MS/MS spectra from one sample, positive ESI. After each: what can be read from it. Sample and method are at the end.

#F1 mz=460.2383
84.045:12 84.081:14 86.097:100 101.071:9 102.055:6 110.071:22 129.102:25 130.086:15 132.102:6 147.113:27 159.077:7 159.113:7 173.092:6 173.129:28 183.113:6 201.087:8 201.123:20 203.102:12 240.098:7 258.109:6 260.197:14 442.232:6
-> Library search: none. Tentative formulas, best first: C17H35N5NaO8+ 0.11. Small ions: 173.129 C8H17N2O2+, 173.092 C7H13N2O3+, 159.113 C7H15N2O2+, 159.077 C6H11N2O3+, 147.113 C6H15N2O2+, 132.102 C6H14NO2+, 130.086 C6H12NO2+, 129.102 C6H13N2O+, 110.071 C5H8N3+, 102.055 C4H8NO2+, 101.071 C4H9N2O+, 86.097 C5H12N+, 84.081 C5H10N+, 84.045 C4H6NO+. Commonly read as 110.071 (histidine immonium), 86.097 (leucine or isoleucine immonium), though other structures fit. Eluted at 2.0 min.

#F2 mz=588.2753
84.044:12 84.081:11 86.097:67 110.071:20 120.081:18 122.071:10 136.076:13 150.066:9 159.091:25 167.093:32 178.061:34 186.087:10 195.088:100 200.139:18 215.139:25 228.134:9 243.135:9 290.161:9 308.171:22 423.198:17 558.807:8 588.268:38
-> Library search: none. No confident formula. Small ions: 167.093 C7H11N4O+, 159.091 C10H11N2+, 136.076 C8H10NO+, 122.071 C6H8N3+, 120.081 C8H10N+, 110.071 C5H8N3+, 86.097 C5H12N+, 84.081 C5H10N+, 84.044 C4H6NO+. Commonly read as 159.091 (tryptophan immonium), 120.081 (phenylalanine immonium), 110.071 (histidine immonium), though other structures fit. Eluted at 2.1 min.

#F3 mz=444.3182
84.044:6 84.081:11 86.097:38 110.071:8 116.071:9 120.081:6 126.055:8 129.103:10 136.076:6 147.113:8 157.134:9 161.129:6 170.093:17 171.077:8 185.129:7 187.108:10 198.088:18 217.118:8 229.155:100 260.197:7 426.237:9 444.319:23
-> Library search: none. Tentative formulas, best first: C21H42N5O5+ 0.20. Small ions: 171.077 C7H11N2O3+, 170.093 C7H12N3O2+, 161.129 C7H17N2O2+, 157.134 C8H17N2O+, 147.113 C6H15N2O2+, 136.076 C8H10NO+, 129.103 C6H13N2O+, 126.055 C6H8NO2+, 120.081 C8H10N+, 116.071 C5H10NO2+, 110.071 C5H8N3+, 86.097 C5H12N+, 84.081 C5H10N+, 84.044 C4H6NO+. Commonly read as 86.097 (leucine or isoleucine immonium), though other structures fit. Eluted at 2.0 min.

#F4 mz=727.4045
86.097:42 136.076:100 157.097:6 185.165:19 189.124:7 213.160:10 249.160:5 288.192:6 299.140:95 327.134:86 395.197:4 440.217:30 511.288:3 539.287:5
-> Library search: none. No confident formula. Small ions: 157.097 C7H13N2O2+, 136.076 C8H10NO+, 86.097 C5H12N+. Commonly read as 136.076 (tyrosine immonium), 86.097 (leucine or isoleucine immonium), though other structures fit. Eluted at 2.6 min.

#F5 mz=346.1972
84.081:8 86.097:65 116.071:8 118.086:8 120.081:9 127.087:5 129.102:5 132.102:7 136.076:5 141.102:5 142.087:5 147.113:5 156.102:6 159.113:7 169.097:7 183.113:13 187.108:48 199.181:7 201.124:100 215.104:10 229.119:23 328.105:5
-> [M+H]+ of C15H27N3O6; a weak lead is Asp-Leu-Val, CC(C)CC(NC(=O)C(N)CC(=O)O)C(=O)NC(C(=O)O)C(C)C or something close to it. Confidence 0.52. Eluted at 2.1 min.
Candidates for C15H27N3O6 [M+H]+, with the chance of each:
- Asp-Leu-Val, CC(C)CC(NC(=O)C(N)CC(=O)O)C(=O)NC(C(=O)O)C(C)C (0.08)
- Asp-Ile-Val, CCC(C)C(NC(=O)C(N)CC(=O)O)C(=O)NC(C(=O)O)C(C)C (0.07)
- none of these (0.85)
Annotated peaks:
- m/z 84.081 C5H10N+
- m/z 86.097 C5H12N+
- m/z 116.071 C5H10NO2+
- m/z 118.086 C5H12NO2+
- m/z 120.081 C8H10N+
- m/z 127.087 C6H11N2O+
- m/z 129.102 C6H13N2O+
- m/z 132.102 C6H14NO2+
- m/z 136.076 C8H10NO+
- m/z 141.102 C7H13N2O+
- m/z 142.087 C7H12NO2+
- m/z 147.113 C6H15N2O2+
- m/z 156.102 C8H14NO2+
- m/z 159.113 C7H15N2O2+
- m/z 169.097 C8H13N2O2+
- m/z 183.113 C9H15N2O2+
- m/z 187.108 C8H15N2O3+
- m/z 199.181 C11H23N2O+
- m/z 201.124 C9H17N2O3+
- m/z 215.104 C9H15N2O4+
- m/z 229.119 C10H17N2O4+

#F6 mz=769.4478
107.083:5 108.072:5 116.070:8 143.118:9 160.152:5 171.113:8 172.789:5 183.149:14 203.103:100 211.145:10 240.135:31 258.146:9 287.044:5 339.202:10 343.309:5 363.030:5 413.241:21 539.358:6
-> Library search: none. No confident formula. Small ions: 171.113 C8H15N2O2+, 143.118 C7H15N2O+, 116.070 C5H10NO2+. Eluted at 2.2 min.

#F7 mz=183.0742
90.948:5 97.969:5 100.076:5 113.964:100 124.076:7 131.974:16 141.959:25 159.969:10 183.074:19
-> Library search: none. No confident formula. Small ions: 100.076 C5H10NO+. Eluted at 0.8 min.

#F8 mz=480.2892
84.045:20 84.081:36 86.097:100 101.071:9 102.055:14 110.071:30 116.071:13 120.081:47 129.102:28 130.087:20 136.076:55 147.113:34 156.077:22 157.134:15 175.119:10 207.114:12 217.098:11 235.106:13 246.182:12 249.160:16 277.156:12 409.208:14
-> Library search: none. Tentative formulas, best first: C25H42N3O4S+ 0.14. Small ions: 157.134 C8H17N2O+, 156.077 C6H10N3O2+, 147.113 C6H15N2O2+, 136.076 C8H10NO+, 130.087 C6H12NO2+, 129.102 C6H13N2O+, 120.081 C8H10N+, 116.071 C5H10NO2+, 110.071 C5H8N3+, 102.055 C4H8NO2+, 101.071 C4H9N2O+, 86.097 C5H12N+, 84.081 C5H10N+, 84.045 C4H6NO+. Commonly read as 136.076 (tyrosine immonium), 120.081 (phenylalanine immonium), 110.071 (histidine immonium), though other structures fit. Eluted at 2.0 min.

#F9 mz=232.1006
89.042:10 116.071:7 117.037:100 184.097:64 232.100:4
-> Likely 1-(4-methylsulfanylbutanoyl)pyrrolidine-2-carboxylic acid, CSCCCC(=O)N1CCCC1C(=O)O (C10H17NO3S, [M+H]+). Class: Carboxylic acids and derivatives. Confidence 0.79. Eluted at 2.4 min.
Candidates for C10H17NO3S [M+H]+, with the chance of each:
- 1-(4-methylsulfanylbutanoyl)pyrrolidine-2-carboxylic acid, CSCCCC(=O)N1CCCC1C(=O)O (0.79)
- none of these (0.21)
Annotated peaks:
- m/z 89.042 C4H9S+ (*CCCSC)
- m/z 116.071 C5H10NO2+ (*N1CCCC1C(=O)O)
- m/z 117.037 C5H9OS+ (*C(=O)CCCSC)
- m/z 184.097 C9H14NO3+
- m/z 232.100 C10H18NO3S+ (precursor)

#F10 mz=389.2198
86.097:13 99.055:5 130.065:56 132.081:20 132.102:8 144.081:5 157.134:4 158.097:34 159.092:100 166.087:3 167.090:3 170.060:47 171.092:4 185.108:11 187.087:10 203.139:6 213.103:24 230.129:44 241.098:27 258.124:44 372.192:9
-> [M+H]+ of C20H28N4O4; a weak lead is CC(C)CC(NC(=O)C(C)NC(=O)C(N)Cc1c[nH]c2ccccc12)C(=O)O or something close to it. Confidence 0.52. Eluted at 2.4 min.
Candidates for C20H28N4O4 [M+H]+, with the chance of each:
- CC(C)CC(NC(=O)C(C)NC(=O)C(N)Cc1c[nH]c2ccccc12)C(=O)O (0.15)
- CCC(C)C(NC(=O)C(C)NC(=O)C(N)Cc1c[nH]c2ccccc12)C(=O)O (0.08)
- none of these (0.77)
Annotated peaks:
- m/z 86.097 C5H12N+
- m/z 99.055 C4H7N2O+
- m/z 130.065 C9H8N+
- m/z 132.081 C9H10N+
- m/z 132.102 C6H14NO2+
- m/z 144.081 C10H10N+
- m/z 157.134 C8H17N2O+
- m/z 158.097 C11H12N+
- m/z 159.092 C10H11N2+
- m/z 170.060 C11H8NO+
- m/z 185.108 C12H13N2+
- m/z 187.087 C11H11N2O+
- m/z 203.139 C9H19N2O3+
- m/z 213.103 C13H13N2O+
- m/z 230.129 C13H16N3O+
- m/z 241.098 C14H13N2O2+
- m/z 258.124 C14H16N3O2+
- m/z 372.192 C20H26N3O4+

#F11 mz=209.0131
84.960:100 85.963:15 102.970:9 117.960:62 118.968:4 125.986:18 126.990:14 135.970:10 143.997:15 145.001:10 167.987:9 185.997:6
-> Reads as inorganic or metal-containing ion. Confidence 0.80. Eluted at 8.4 min.

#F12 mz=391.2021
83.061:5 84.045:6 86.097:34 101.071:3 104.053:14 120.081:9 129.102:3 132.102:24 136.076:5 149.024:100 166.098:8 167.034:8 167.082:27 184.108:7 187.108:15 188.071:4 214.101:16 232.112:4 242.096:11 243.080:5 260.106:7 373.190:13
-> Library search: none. Tentative formulas, best first: C24H27N2O3+ 0.81; C16H31N4O5S+ 0.19. If right, neutral C24H26N2O3, [M+H]+. If C24H27N2O3+: main product ions: 373.190 C24H25N2O2+, 260.106 C18H14NO+, 243.080 C18H11O+, 242.096 C18H12N+, 188.071 C11H10NO2+, 187.108 C8H15N2O3+, 167.082 C8H11N2O2+, 149.024 C8H5O3+, 136.076 C8H10NO+, 132.102 C6H14NO2+, 120.081 C8H10N+, 86.097 C5H12N+, 84.045 C4H6NO+, 83.061 C4H7N2+. Eluted at 2.1 min.

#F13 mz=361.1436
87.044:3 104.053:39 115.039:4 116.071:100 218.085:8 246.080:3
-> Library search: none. Tentative formulas, best first: C15H25N2O6S+ 0.29. Small ions: 116.071 C5H10NO2+. Eluted at 2.3 min.

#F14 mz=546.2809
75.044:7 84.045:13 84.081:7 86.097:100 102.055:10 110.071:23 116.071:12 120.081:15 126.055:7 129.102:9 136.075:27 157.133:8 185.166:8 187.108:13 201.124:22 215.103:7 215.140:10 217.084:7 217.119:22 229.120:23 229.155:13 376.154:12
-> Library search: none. No confident formula. Small ions: 157.133 C8H17N2O+, 136.075 C8H10NO+, 129.102 C6H13N2O+, 126.055 C6H8NO2+, 120.081 C8H10N+, 116.071 C5H10NO2+, 110.071 C5H8N3+, 102.055 C4H8NO2+, 86.097 C5H12N+, 84.081 C5H10N+, 84.045 C4H6NO+, 75.044 C3H7O2+. Commonly read as 136.075 (tyrosine immonium), 110.071 (histidine immonium), 86.097 (leucine or isoleucine immonium), though other structures fit. Eluted at 2.1 min.

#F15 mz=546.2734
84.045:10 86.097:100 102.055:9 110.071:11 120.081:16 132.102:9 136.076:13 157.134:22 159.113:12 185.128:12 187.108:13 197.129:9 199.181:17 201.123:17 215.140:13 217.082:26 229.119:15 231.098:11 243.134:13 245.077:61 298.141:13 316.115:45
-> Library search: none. No confident formula. Small ions: 159.113 C7H15N2O2+, 157.134 C8H17N2O+, 136.076 C8H10NO+, 132.102 C6H14NO2+, 120.081 C8H10N+, 110.071 C5H8N3+, 102.055 C4H8NO2+, 86.097 C5H12N+, 84.045 C4H6NO+. Commonly read as 120.081 (phenylalanine immonium), 86.097 (leucine or isoleucine immonium), though other structures fit. Eluted at 2.1 min.

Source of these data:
Sample origin: Mus musculus
Instrument: Q Exactive
Preparation in this study: Fecal extracts analysed by untargeted LC-MS/MS on a Q Exactive.
Sample metadata: material: feces; treatment: BSH active (BSH+); medium: high-fat diet
Dataset: BSH diet mouse fecal QE
Accession: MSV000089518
